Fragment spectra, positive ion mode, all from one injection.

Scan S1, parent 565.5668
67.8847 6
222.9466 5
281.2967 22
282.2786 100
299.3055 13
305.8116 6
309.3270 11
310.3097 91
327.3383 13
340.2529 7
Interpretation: Tentatively N-[2-(hexadecanoylamino)ethyl]octadecanamide, CCCCCCCCCCCCCCCCCC(=O)NCCNC(=O)CCCCCCCCCCCCCCC or a related isomer (C36H72N2O2, [M+H]+). Confidence 0.52. Eluted at 653 s.
Structure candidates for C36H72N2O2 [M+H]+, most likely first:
N-[2-(hexadecanoylamino)ethyl]octadecanamide, CCCCCCCCCCCCCCCCCC(=O)NCCNC(=O)CCCCCCCCCCCCCCC: 43%
none of these: 57%

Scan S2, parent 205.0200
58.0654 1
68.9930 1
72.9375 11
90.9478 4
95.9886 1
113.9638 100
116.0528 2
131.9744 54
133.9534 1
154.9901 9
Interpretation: Likely inorganic or metal-containing ion. Confidence 0.80. Eluted at 664 s.

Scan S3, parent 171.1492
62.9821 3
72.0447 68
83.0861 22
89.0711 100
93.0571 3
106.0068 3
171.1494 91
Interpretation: Assigned ions: 89.0711 C3H9N2O+, 83.0861 C6H11+, 72.0447 C3H6NO+. C9H19N2O+; most likely C9H18N2O as [M+H]+. No structure assigned. Confidence 0.90. Eluted at 765 s.
Structure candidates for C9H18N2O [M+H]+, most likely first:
3-Cyclohexyl-1,1-dimethylurea, CN(C)C(=O)NC1CCCCC1: 14%
none of these: 86%

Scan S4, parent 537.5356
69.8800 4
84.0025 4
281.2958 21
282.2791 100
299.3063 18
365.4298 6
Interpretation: Fragments: 299.3063 C18H39N2O+, 282.2791 C18H36NO+, 281.2958 C18H37N2+. Tentatively N-[2-(hexadecanoylamino)ethyl]hexadecanamide, CCCCCCCCCCCCCCCC(=O)NCCNC(=O)CCCCCCCCCCCCCCC or a related isomer (C34H68N2O2, [M+H]+). Class: Fatty Acyls. Confidence 0.51. Eluted at 782 s.
Structure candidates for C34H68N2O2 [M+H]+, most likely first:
N-[2-(hexadecanoylamino)ethyl]hexadecanamide, CCCCCCCCCCCCCCCC(=O)NCCNC(=O)CCCCCCCCCCCCCCC: 42%
2-hexyl-N-[2-(2-hexyldecanoylamino)ethyl]decanamide, CCCCCCCCC(CCCCCC)C(=O)NCCNC(=O)C(CCCCCC)CCCCCCCC: 4%
none of these: 54%

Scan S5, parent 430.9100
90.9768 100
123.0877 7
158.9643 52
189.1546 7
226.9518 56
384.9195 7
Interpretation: Likely inorganic or metal-containing ion. Confidence 0.80. Eluted at 783 s.

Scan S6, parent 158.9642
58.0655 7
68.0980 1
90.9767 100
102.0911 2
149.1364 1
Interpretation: Likely inorganic or metal-containing ion. Confidence 0.65. Eluted at 801 s.

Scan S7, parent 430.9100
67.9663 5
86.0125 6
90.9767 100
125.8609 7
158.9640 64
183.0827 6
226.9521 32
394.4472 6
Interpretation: Likely inorganic or metal-containing ion. Confidence 0.80. Eluted at 821 s.

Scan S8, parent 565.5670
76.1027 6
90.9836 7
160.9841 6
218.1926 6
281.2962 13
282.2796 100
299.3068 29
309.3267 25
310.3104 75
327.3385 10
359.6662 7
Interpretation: Tentatively N-[2-(hexadecanoylamino)ethyl]octadecanamide, CCCCCCCCCCCCCCCCCC(=O)NCCNC(=O)CCCCCCCCCCCCCCC or a related isomer (C36H72N2O2, [M+H]+). Class: Fatty Acyls. Confidence 0.52. Eluted at 823 s.
Structure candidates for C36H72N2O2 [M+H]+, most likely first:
N-[2-(hexadecanoylamino)ethyl]octadecanamide, CCCCCCCCCCCCCCCCCC(=O)NCCNC(=O)CCCCCCCCCCCCCCC: 48%
none of these: 52%

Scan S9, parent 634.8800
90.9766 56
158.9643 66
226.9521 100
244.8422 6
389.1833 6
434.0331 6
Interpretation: Likely inorganic or metal-containing ion. Confidence 0.80. Eluted at 838 s.

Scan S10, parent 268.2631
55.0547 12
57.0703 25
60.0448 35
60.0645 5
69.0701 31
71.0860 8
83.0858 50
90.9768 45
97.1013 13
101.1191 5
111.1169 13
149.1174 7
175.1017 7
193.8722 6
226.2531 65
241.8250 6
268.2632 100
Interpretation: Precursor loses C2H2O to 226.2531. Main product ions: 226.2531 C15H32N+, 83.0858 C6H11+. C17H34NO+; most likely C17H33NO as [M+H]+. No structure assigned. Confidence 0.75. Eluted at 839 s.
Structure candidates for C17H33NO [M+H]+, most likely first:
N-[(E)-pentadec-2-enyl]acetamide, CCCCCCCCCCCCC=CCNC(C)=O: 26%
none of these: 74%

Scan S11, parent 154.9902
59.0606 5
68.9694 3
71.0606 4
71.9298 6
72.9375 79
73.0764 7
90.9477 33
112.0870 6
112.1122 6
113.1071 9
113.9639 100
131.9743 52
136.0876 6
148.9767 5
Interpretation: Likely inorganic or metal-containing ion. Confidence 0.80. Eluted at 840 s.

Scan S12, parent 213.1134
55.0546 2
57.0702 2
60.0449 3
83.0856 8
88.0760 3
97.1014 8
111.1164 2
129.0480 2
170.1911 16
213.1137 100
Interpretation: Best ion formula, uncertain: C12H13N4+. Another ion of the same compound would help confirm this. Eluted at 841 s.

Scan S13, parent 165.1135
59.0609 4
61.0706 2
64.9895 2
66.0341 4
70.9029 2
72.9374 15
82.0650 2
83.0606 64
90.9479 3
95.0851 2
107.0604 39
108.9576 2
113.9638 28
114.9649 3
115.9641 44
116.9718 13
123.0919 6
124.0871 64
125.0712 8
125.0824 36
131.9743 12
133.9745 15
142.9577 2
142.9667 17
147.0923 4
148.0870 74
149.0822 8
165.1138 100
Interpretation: Precursor loses NH3 to 148.0870. Best ion formula, uncertain: C8H13N4+. Confidence 0.80. Eluted at 841 s.

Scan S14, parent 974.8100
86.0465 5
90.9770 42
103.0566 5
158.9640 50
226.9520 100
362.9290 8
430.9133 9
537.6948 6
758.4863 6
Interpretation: Likely salt cluster ion: C14H10O24F6Na13+. Confidence 0.88. Eluted at 841 s.

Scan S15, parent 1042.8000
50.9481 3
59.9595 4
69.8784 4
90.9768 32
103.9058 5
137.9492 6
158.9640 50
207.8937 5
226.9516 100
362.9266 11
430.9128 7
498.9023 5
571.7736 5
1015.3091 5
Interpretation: Likely salt cluster ion: C15H11O26F6Na14+. Confidence 0.90. Eluted at 842 s.

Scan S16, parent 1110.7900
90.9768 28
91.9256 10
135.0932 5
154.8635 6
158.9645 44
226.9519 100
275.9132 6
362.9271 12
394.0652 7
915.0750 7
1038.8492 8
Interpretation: Likely salt cluster ion: C16H12O28F6Na15+. Confidence 0.89. Eluted at 842 s.

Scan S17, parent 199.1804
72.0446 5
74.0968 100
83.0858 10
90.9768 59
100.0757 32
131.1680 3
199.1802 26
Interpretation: Best ion formula, uncertain: C11H23N2O+. Confidence 0.61. Eluted at 847 s.
Structure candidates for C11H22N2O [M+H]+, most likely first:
3-cyclohexyl-1,1-diethylurea, CCN(CC)C(=O)NC1CCCCC1: 49%
none of these: 51%

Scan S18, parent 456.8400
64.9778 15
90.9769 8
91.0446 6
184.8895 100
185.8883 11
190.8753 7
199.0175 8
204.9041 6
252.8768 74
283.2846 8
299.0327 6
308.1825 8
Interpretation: Likely inorganic or metal-containing ion. Confidence 0.80. Eluted at 848 s.

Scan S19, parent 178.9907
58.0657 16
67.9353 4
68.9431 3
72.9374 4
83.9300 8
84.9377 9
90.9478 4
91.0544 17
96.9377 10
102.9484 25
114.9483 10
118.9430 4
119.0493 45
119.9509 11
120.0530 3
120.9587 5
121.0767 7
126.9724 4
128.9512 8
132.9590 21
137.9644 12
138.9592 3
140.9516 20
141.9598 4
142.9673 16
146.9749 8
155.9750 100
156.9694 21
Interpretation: Likely inorganic or metal-containing ion. Confidence 0.80. Eluted at 849 s.

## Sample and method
MS platform: Q Exactive
Run type: blank
Method: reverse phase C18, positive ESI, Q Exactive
Project: ABX 3D Mouse Plates 1-16
Keywords: 3DMouse
